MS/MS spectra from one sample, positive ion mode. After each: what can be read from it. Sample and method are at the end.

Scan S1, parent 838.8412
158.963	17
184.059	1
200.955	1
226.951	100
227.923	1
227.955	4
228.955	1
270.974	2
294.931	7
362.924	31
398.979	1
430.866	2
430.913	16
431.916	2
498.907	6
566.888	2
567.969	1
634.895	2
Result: Probably not a sample metabolite as such: salt cluster ion, C12H8O20F6Na11+. Confidence 0.89. tR 11.6 min.

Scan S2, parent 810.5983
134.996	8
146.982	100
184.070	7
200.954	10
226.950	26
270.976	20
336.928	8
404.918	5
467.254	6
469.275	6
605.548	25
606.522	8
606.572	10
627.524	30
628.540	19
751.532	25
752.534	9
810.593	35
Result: Tentative composition C46H85NO8P+. Some main peaks are unassigned, so the spectrum may be mixed. tR 11.7 min.

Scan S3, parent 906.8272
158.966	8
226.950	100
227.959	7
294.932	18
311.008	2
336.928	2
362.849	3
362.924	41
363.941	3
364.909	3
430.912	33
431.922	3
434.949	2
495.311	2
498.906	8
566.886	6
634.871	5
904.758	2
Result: Probably not a sample metabolite as such: salt cluster ion, C13H13O26Na14+. A better scan would help confirm this. Confidence 0.88. tR 11.7 min.

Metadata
Source given for the study: animalia
Acquired on: maXis
Preparation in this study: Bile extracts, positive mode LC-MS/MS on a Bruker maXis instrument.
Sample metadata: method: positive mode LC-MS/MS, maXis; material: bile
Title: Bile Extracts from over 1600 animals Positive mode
